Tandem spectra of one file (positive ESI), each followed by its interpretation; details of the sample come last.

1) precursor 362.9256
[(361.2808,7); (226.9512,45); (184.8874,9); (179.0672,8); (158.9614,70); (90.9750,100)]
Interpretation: Likely inorganic or metal-containing ion. Eluted at 8.0 min.

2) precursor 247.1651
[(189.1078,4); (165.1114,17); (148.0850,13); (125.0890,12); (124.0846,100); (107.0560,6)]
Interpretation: Best ion formula, uncertain: C12H19N6+. Eluted at 7.2 min.
Peak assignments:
  165.1114: C8H13N4+ (C4H6N2 lost)
  148.0850: C8H10N3+ (C4H9N3 lost)
  124.0846: C6H10N3+

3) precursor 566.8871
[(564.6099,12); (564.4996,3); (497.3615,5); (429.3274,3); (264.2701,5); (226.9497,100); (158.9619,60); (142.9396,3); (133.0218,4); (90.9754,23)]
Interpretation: Likely inorganic or metal-containing ion. Eluted at 8.5 min.

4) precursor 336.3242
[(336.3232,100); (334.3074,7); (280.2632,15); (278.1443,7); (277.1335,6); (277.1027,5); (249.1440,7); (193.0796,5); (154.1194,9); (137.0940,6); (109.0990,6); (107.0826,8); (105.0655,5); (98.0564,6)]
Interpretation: Composition C22H42NO+; not identified further. This scan alone may not settle the call. Eluted at 7.4 min.

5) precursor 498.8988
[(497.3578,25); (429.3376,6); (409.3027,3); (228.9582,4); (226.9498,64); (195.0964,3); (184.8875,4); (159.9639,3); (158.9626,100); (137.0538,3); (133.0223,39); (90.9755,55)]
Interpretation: Likely inorganic or metal-containing ion. Eluted at 8.5 min.

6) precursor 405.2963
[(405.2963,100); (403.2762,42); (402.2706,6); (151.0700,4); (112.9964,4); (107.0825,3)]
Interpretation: Candidate ion formulas, none certain: C23H42NaO4+, score 0.08. Eluted at 6.7 min.

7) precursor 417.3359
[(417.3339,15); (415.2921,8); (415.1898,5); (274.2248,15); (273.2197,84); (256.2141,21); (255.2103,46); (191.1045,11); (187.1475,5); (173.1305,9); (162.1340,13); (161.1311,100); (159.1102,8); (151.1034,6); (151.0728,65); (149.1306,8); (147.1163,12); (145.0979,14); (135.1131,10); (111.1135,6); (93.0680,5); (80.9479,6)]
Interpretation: [M+H]+ of C27H44O3; a weak lead is Tigogenin, CC1CCC2(OC1)OC1CC3C4CCC5CC(O)CCC5(C)C4CCC3(C)C1C2C or something close to it. Likely class: Prenol lipids. This scan alone may not settle the call. Eluted at 7.2 min.
Peak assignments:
  417.3339: C27H45O3+ (precursor)
  273.2197: C19H29O+
  255.2103: C19H27+
  191.1045: C12H15O2+
  187.1475: C14H19+
  173.1305: C13H17+
  161.1311: C12H17+
  151.0728: C9H11O2+
  149.1306: C11H17+
  147.1163: C11H15+
  93.0680: C7H9+
Structure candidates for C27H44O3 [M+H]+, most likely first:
  Tigogenin, CC1CCC2(OC1)OC1CC3C4CCC5CC(O)CCC5(C)C4CCC3(C)C1C2C, p=34%
  CC1CCC2(OC1)OC1CC3C4CCC5CCC(O)CC5(C)C4CCC3(C)C1C2C, p=19%
  CC1CCC2(OC1)OC1CC3C4CCC5CCCCC5(C)C4CC(O)C3(C)C1C2C, p=6%
  CC1=C(CCC(C)CO)OC2CC3C4CCC5CC(O)CCC5(C)C4CCC3(C)C12, p=5%
  other, p=36%

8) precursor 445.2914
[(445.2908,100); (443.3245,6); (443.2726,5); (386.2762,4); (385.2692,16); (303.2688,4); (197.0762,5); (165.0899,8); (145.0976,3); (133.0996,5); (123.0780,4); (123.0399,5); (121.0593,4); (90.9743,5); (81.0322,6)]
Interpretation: Likely formula C25H42O5 ([M+Na]+, ion C25H42NaO5+). This scan alone may not settle the call. Eluted at 7.1 min.
Peak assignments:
  445.2908: C25H42NaO5+ (precursor)
  197.0762: C8H14NaO4+
  165.0899: C10H13O2+
  133.0996: C10H13+
  123.0399: C5H8NaO2+
  81.0322: C5H5O+

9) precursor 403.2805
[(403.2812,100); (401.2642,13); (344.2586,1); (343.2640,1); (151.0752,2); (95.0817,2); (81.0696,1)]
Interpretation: Best ion formula, uncertain: C23H40NaO4+. This scan alone may not settle the call. Eluted at 6.7 min.

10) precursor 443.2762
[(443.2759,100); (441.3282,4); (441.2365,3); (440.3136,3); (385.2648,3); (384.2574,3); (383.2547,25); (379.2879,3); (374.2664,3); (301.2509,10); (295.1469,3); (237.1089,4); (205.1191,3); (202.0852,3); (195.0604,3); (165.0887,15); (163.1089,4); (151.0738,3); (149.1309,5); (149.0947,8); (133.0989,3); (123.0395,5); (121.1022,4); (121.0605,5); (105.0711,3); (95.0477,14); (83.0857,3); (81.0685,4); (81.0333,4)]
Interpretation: Likely formula C25H40O5 ([M+Na]+, ion C25H40NaO5+). This scan alone may not settle the call. Eluted at 7.0 min.
Peak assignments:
  443.2759: C25H40NaO5+ (precursor)
  385.2648: C23H38NaO3+ (C2H2O2 lost)
  301.2509: C21H33O+
  295.1469: C14H24NaO5+
  195.0604: C8H12NaO4+
  165.0887: C10H13O2+
  151.0738: C9H11O2+
  149.1309: C11H17+
  149.0947: C10H13O+
  123.0395: C5H8NaO2+
  121.0605: C6H10NaO+
  95.0477: C6H7O+
  83.0857: C6H11+
  81.0685: C6H9+
  81.0333: C5H5O+

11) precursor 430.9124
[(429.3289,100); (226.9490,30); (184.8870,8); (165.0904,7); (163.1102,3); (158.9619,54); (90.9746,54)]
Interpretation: Likely inorganic or metal-containing ion. Eluted at 8.2 min.

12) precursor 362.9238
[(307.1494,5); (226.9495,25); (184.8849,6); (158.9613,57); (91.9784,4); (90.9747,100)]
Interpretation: Likely inorganic or metal-containing ion. Eluted at 8.5 min.

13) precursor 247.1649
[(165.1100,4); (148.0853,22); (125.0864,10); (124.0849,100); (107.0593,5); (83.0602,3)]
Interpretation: Best ion formula, uncertain: C12H19N6+. Eluted at 7.8 min.
Peak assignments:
  148.0853: C8H10N3+ (C4H9N3 lost)
  124.0849: C6H10N3+
  107.0593: C6H7N2+

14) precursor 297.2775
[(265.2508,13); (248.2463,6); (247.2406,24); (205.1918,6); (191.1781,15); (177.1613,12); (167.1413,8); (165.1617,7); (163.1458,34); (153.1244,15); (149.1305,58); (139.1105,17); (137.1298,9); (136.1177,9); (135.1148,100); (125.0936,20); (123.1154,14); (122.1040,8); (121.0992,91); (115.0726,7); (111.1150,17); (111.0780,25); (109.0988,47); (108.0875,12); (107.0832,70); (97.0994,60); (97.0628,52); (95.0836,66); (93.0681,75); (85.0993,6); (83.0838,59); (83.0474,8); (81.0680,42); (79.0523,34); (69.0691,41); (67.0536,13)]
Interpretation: Likely formula C19H36O2 ([M+H]+, ion C19H37O2+). Likely class: Fatty Acyls. Eluted at 6.7 min.
Peak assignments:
  265.2508: C18H33O+ (CH4O lost)
  247.2406: C18H31+ (CH6O2 lost)
  167.1413: C11H19O+
  165.1617: C12H21+
  163.1458: C12H19+
  153.1244: C10H17O+
  149.1305: C11H17+
  139.1105: C9H15O+
  137.1298: C10H17+
  135.1148: C10H15+
  125.0936: C8H13O+
  123.1154: C9H15+
  121.0992: C9H13+
  115.0726: C6H11O2+
  111.1150: C8H15+
  111.0780: C7H11O+
  109.0988: C8H13+
  107.0832: C8H11+
  97.0994: C7H13+
  97.0628: C6H9O+
  95.0836: C7H11+
  93.0681: C7H9+
  85.0993: C6H13+
  83.0838: C6H11+
  83.0474: C5H7O+
  81.0680: C6H9+
  79.0523: C6H7+
  69.0691: C5H9+
  67.0536: C5H7+

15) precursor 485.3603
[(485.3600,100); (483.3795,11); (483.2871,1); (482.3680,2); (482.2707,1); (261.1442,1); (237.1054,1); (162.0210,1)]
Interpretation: Composition C29H50NaO4+; not identified further. This ion alone may not settle the call. Eluted at 6.8 min.

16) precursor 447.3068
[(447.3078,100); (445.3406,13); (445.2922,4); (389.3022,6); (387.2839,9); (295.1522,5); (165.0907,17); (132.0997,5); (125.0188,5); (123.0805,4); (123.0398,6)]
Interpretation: Neutral losses: C2H4O2 to 387.2839. Low-mass fragments fit 123.0805 C8H11O+. Eluted at 7.0 min.

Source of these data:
Organism: Homo sapiens
Acquired on: maXis
Material: homogenized human fecal material
Method: positive polarity, maXis Q-TOF
Title: NIST Human Fecal Material Standards Positive Polarity Q-TOF
Tags: Fecal, Stool, Omnivore Fecal Material, Vegan Fecal Material
Accession: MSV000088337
